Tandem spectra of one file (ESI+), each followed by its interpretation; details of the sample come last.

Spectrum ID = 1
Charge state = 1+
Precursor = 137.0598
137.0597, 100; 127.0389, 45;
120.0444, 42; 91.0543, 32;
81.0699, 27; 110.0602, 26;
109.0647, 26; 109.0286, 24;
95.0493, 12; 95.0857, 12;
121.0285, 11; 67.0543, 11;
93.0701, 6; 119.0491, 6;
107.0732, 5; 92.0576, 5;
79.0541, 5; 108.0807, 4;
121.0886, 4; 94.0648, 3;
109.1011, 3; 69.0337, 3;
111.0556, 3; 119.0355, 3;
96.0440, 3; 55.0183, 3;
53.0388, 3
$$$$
Mass differences fit CO to 109.0647, C2H4 to 109.0286, C2H2O to 95.0493, CH2O2 to 91.0543. Main product ions: 121.0285 C7H5O2+, 109.0647 C7H9O+, 109.0286 C6H5O2+, 95.0493 C6H7O+, 91.0543 C7H7+, 81.0699 C6H9+. The ion is C8H9O2+. Observed at 8.7 min.
Possible structures for C8H10O3 [M+H-H2O]+ (probability): Hydroxytyrosol, OCCc1ccc(O)c(O)c1 0.11; none of these 0.89

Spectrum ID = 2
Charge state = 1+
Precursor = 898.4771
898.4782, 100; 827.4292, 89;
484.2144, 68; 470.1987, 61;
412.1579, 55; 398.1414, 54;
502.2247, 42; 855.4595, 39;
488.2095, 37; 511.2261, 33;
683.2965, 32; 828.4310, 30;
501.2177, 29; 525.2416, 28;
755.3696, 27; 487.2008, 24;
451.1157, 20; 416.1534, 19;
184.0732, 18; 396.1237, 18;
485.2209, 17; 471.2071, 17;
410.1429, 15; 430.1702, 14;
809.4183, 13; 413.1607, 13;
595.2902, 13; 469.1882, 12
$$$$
Not annotated. Observed at 8.7 min.

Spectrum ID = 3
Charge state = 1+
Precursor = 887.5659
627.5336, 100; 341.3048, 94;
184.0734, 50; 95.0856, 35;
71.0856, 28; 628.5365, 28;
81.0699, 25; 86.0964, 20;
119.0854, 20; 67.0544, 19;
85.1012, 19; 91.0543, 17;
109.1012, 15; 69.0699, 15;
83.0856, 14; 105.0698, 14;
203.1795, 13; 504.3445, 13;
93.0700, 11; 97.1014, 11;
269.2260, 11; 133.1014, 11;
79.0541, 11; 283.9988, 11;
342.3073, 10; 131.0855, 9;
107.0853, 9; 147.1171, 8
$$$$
Low-mass fragments fit 95.0856 C7H11+, 81.0699 C6H9+, 71.0856 C5H11+. Observed at 8.7 min.

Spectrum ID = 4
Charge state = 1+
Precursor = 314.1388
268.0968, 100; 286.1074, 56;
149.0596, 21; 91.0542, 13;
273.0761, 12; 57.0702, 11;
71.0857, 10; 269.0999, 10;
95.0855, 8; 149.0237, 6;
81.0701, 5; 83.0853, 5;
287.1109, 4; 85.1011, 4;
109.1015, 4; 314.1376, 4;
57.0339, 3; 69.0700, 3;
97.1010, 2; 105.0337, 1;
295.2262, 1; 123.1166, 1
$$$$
Mass differences fit C2H4 to 286.1074, C2H6O to 268.0968. Peaks explained: 286.1074 C16H16NO4+, 268.0968 C16H14NO3+, 149.0596 C9H9O2+. [M+H]+ of C18H19NO4; probably Coumarin 314, CCOC(=O)c1cc2cc3c4c(c2oc1=O)CCCN4CCC3 or a near isomer. Observed at 8.7 min.
Possible structures for C18H19NO4 [M+H]+ (probability): Coumarin 314, CCOC(=O)c1cc2cc3c4c(c2oc1=O)CCCN4CCC3 0.46; none of these 0.54

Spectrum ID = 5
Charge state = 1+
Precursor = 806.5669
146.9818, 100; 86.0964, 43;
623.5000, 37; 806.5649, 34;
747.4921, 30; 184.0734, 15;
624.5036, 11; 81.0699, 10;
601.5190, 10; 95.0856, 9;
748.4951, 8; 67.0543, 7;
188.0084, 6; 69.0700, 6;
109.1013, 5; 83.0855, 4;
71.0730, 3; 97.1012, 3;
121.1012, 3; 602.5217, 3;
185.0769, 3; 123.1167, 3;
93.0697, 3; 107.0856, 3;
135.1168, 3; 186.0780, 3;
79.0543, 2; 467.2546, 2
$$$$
Mass differences fit C3H9N to 747.4921. Fragments: 146.9818 C2H5NaO4P+, 86.0964 C5H12N+. Ion C44H82NNaO8P+, likely [M+Na]+ of C44H82NO8P; structure open. Class: Glycerophospholipids. Observed at 8.8 min.

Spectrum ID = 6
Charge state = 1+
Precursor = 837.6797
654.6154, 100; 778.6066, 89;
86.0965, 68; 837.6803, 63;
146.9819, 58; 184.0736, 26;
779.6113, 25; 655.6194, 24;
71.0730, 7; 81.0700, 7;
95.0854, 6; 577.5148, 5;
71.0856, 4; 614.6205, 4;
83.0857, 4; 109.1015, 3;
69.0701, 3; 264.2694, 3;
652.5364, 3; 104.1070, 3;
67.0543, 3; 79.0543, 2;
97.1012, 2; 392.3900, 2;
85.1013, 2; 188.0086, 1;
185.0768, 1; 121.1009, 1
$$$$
Mass differences fit C3H9N to 778.6066. Low-mass fragments fit 95.0854 C7H11+, 86.0965 C5H12N+, 81.0700 C6H9+. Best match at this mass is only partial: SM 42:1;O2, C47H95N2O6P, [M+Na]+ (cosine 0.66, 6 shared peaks). Observed at 8.8 min.

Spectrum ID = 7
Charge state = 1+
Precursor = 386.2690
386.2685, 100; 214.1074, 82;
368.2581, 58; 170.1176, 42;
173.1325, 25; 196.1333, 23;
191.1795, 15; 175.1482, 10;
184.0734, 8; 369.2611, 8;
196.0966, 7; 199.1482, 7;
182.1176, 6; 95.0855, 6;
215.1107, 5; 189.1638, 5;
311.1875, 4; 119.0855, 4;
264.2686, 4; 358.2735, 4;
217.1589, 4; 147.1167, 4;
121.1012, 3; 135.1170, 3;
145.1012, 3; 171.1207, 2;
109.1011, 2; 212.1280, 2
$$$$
Mass differences fit H2O to 368.2581. Fragment formulas: 368.2581 C24H34NO2+, 173.1325 C13H17+, 170.1176 C9H16NO2+. Ion C24H36NO3+, likely [M+H]+ of C24H35NO3; structure open. Observed at 8.8 min.

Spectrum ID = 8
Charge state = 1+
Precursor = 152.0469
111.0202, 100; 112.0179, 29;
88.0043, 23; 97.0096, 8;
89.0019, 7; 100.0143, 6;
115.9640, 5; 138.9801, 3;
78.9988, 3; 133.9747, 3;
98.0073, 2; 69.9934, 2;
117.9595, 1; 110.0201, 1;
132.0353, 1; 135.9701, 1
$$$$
Tentative composition C6H11KNO+. This ion alone may not settle the call. Observed at 8.9 min.

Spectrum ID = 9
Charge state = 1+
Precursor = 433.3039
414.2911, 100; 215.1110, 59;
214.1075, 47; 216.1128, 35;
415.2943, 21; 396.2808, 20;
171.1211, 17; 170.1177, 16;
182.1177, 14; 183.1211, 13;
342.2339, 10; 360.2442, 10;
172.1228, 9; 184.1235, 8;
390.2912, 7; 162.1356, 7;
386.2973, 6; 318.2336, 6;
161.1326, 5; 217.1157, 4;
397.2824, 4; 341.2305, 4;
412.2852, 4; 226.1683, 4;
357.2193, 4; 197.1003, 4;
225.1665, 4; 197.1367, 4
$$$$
Low-mass fragments fit 170.1177 C9H16NO2+, 161.1326 C12H17+. Observed at 8.9 min.

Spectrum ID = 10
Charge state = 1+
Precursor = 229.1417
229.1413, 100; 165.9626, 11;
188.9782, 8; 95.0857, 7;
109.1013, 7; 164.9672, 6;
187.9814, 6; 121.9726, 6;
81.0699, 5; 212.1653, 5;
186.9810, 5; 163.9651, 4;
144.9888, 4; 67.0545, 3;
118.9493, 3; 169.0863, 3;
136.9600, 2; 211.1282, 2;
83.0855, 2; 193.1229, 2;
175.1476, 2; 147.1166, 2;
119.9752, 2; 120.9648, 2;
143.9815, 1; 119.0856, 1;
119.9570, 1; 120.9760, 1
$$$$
Low-mass fragments fit 109.1013 C8H13+, 95.0857 C7H11+, 81.0699 C6H9+. Observed at 8.9 min.

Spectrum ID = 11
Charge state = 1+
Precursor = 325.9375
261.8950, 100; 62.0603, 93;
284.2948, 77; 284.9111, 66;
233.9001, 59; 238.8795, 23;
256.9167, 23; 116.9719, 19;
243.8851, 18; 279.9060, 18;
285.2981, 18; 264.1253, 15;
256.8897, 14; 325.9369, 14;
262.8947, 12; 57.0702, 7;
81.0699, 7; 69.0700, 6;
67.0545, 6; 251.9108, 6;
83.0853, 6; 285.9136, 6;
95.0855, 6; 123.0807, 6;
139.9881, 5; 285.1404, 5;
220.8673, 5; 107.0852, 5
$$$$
Reads as inorganic or metal-containing ion. Observed at 8.9 min.

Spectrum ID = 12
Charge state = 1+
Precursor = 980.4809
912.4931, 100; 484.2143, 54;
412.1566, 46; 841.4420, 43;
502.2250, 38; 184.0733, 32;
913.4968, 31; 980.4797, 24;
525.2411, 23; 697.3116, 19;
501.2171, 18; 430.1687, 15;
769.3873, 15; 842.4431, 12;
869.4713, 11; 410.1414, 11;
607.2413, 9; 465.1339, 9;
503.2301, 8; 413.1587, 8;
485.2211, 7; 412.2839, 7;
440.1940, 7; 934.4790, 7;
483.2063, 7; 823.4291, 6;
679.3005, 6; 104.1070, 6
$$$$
Low-mass fragments fit 104.1070 C5H14NO+. Observed at 9.0 min.

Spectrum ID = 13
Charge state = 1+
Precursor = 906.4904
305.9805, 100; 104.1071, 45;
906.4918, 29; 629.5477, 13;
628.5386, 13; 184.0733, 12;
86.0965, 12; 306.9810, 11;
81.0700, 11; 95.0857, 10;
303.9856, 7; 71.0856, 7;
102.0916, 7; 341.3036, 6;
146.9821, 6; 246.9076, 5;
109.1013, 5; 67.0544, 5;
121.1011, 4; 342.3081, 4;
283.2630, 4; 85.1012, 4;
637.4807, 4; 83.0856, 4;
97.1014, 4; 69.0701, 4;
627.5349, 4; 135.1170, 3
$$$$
Low-mass fragments fit 104.1071 C5H14NO+, 86.0965 C5H12N+, 81.0700 C6H9+. Possible markers: 104.1071 (choline). Observed at 9.0 min.

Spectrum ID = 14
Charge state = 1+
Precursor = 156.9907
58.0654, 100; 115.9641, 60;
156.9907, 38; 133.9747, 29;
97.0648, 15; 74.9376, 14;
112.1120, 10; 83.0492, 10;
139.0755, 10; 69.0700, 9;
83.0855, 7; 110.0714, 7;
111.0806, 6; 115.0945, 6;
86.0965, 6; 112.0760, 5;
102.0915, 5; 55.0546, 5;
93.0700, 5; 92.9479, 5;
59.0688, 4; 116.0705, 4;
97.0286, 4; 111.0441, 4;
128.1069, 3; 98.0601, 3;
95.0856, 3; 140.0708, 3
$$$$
Unknown. Observed at 9.1 min.

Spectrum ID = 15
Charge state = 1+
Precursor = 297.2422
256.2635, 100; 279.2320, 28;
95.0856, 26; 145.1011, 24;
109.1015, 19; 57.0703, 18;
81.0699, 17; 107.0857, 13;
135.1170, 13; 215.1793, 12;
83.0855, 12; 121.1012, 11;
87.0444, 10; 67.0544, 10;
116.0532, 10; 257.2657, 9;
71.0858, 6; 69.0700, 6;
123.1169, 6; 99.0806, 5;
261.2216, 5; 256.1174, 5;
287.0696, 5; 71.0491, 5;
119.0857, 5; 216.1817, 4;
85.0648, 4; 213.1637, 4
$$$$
Mass differences fit H2O to 279.2320. Fragment formulas: 279.2320 C18H31O2+, 145.1011 C11H13+, 109.1015 C8H13+, 95.0856 C7H11+, 81.0699 C6H9+, 57.0703 C4H9+. The ion is C18H33O3+. Observed at 9.1 min.

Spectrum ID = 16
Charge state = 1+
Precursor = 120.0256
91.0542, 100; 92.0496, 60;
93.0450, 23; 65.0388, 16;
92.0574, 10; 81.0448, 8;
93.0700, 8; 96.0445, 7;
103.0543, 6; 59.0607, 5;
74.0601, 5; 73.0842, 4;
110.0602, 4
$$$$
Unknown. Observed at 9.1 min.

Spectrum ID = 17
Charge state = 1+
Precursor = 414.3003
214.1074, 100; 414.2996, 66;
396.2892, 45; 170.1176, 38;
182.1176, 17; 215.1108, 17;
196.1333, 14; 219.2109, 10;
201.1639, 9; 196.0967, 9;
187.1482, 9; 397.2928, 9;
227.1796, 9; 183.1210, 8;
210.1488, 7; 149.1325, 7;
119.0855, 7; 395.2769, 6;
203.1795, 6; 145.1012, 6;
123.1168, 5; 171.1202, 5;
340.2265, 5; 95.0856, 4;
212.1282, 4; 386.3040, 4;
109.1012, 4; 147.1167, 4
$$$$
Mass differences fit H2O to 396.2892. Peaks explained: 396.2892 C26H38NO2+, 182.1176 C10H16NO2+, 170.1176 C9H16NO2+. Ion C26H40NO3+, likely [M+H]+ of C26H39NO3; structure open. Observed at 9.1 min.

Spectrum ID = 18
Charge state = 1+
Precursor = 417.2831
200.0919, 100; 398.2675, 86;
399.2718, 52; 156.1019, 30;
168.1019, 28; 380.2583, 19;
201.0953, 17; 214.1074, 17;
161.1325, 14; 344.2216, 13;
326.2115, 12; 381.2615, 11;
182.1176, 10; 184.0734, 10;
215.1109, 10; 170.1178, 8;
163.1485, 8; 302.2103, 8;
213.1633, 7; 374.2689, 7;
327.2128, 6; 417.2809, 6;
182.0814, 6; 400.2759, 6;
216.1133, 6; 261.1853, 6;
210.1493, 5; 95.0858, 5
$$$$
Mass differences fit H2O to 399.2718, 2 H2O to 381.2615. Ion C25H38NO4+, likely [M+H]+ of C25H37NO4; structure open. The selected precursor is its M+1 isotope peak. Observed at 9.1 min.

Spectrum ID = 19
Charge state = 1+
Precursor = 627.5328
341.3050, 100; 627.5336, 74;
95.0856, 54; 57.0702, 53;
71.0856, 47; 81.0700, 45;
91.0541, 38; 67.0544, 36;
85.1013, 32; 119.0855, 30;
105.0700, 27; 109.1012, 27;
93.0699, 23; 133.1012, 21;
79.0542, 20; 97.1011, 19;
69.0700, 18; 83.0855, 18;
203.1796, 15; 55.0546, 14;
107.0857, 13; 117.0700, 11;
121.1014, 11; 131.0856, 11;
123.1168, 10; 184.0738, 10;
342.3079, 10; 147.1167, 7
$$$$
Peaks explained: 341.3050 C21H41O3+, 95.0856 C7H11+, 91.0541 C7H7+, 81.0700 C6H9+, 71.0856 C5H11+, 57.0702 C4H9+. Tentative composition C41H71O4+. Observed at 9.1 min.

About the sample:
MS platform: Q Exactive
Study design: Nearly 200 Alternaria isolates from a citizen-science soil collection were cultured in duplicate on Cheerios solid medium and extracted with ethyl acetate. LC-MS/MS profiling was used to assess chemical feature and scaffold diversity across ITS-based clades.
Run type: standard
Method: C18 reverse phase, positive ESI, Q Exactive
Extract: ethyl acetate
Data set: Chemical and Genetic Fungal Diversity
Tags: LCMS, ALTERNARIA
